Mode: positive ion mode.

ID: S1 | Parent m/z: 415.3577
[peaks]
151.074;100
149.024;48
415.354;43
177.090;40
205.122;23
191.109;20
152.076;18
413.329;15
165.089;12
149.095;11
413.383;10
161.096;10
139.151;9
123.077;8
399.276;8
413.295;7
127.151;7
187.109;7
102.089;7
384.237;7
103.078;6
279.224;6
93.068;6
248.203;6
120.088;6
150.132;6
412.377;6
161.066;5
Ion formula probably C28H47O2+. tR 529 s.
Peak assignments: 415.354 = C28H47O2+ (precursor); 205.122 = C13H17O2+; 177.090 = C11H13O2+; 161.096 = C11H13O+; 151.074 = C9H11O2+; 149.095 = C10H13O+
Candidates for C28H46O2 [M+H]+, with the chance of each: 14% CC(C)=CCCC(C)CCCC(C)CCCC1(C)CCc2cc(O)c(C)c(C)c2O1; 9% CC(=CCCC1(C)CCc2cc(O)c(C)c(C)c2O1)CCCC(C)CCCC(C)C; 8% CC(=CCCC(C)CCCC1(C)CCc2cc(O)c(C)c(C)c2O1)CCCC(C)C; 7% CC(C)=CCCC(C)CCCC(C)CCC1(C)CCc2c(C)c(O)c(C)c(C)c2O1; 6% CC(=CCCC(C)CCCC1(C)CCc2c(C)c(O)cc(C)c2O1)CCCC(C)C; 56% other

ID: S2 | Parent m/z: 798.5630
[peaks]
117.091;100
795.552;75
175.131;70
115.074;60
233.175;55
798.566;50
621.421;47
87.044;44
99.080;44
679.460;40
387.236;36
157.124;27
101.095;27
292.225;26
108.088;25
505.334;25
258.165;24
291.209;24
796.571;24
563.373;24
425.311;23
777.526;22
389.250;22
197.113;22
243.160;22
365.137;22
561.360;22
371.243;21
By mass alone: 117.091 C6H13O2+, 87.044 C4H7O2+. tR 530 s.

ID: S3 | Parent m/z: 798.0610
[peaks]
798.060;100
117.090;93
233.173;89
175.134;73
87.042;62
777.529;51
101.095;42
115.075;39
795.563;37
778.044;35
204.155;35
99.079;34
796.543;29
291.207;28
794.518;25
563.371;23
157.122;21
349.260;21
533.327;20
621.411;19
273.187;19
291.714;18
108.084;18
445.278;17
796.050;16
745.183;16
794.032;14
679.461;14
By mass alone: 157.122 C9H17O2+, 115.075 C6H11O2+. tR 531 s.

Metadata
Organism or sample type: Homo sapiens
MS platform: maXis
Study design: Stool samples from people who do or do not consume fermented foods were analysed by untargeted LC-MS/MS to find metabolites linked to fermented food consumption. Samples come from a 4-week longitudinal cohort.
Material: feces
Title: Danone fermentation study
